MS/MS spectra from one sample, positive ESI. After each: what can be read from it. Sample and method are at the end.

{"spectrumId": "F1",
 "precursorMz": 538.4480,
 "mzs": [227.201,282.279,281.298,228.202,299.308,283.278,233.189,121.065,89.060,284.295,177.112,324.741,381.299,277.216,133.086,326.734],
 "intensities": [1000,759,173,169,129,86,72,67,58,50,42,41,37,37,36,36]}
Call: Best ion formula, uncertain: C32H60NO5+. Estimated probability 0.64. RT = 10.1 min.
Structure candidates for C32H56O5 [M+NH4]+, most likely first: 0.14 2-[2-[2-(4-octylphenoxy)ethoxy]ethoxy]ethyl dodecanoate, CCCCCCCCCCCC(=O)OCCOCCOCCOc1ccc(CCCCCCCC)cc1; 0.86 none of these
Peak assignments: 121.065: C8H9O+; 227.201: C14H27O2+; 233.189: C16H25O+; 282.279: C18H36NO+; 284.295: C18H38NO+

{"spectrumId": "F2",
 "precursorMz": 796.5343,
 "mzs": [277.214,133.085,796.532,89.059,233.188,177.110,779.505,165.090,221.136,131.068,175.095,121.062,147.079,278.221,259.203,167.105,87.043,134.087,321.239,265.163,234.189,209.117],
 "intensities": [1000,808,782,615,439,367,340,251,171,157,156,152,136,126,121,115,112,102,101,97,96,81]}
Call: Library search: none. Formula: undetermined. Low-mass fragments fit 89.059 C4H9O2+. Often a marker: 89.059 (polyethylene glycol unit); isomers are possible. RT = 11.7 min

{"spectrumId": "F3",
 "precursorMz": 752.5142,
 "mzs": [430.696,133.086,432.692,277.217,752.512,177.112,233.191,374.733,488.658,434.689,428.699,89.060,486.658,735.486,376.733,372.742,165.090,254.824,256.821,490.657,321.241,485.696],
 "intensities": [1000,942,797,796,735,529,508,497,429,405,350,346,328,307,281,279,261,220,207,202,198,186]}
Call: Ion C38H74NO13+, likely [M+NH4]+ of C38H70O13; structure open. Much of the strong signal is not assigned to this ion. RT = 12.1 min

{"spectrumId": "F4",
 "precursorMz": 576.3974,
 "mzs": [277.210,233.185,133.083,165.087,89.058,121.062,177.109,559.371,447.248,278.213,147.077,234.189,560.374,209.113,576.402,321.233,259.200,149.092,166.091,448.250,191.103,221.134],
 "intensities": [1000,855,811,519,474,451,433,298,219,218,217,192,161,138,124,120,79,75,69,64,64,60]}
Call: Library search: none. Formula: undetermined. Precursor loses NH3 to 559.371. Low-mass fragments fit 149.092 C5H13N2O3+. RT = 11.0 min

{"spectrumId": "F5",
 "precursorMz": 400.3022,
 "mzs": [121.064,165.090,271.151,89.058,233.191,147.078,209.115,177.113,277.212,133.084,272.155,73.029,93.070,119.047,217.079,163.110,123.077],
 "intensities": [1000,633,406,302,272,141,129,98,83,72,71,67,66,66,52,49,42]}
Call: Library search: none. Formula: undetermined. Low-mass fragments fit 93.070 C7H9+, 73.029 C3H5O2+. RT = 10.1 min

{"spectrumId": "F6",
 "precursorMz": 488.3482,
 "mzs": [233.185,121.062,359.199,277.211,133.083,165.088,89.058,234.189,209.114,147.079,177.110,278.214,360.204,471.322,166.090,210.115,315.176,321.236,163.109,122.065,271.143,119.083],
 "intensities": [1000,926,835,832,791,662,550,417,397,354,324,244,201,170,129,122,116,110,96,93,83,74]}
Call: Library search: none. Formula: undetermined. Precursor loses NH3 to 471.322. RT = 10.7 min

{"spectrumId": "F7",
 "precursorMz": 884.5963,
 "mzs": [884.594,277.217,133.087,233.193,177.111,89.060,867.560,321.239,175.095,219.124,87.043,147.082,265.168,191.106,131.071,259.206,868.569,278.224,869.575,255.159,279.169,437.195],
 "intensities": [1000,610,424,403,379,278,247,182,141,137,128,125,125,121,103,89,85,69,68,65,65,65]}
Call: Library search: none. Formula: undetermined. Low-mass fragments fit 89.060 C4H9O2+. Often a marker: 89.060 (polyethylene glycol unit); isomers are possible. RT = 10.0 min

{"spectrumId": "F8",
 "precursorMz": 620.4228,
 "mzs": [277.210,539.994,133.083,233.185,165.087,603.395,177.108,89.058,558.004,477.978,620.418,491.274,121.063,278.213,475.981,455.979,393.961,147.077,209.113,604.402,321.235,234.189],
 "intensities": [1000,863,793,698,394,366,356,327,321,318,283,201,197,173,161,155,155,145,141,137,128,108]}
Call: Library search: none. Formula: undetermined. Precursor loses NH3 to 603.395. RT = 10.9 min

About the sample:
MS platform: maXis
Method: C18 RP-UHPLC, Bruker maXis Impact
Run type: blank
Dataset: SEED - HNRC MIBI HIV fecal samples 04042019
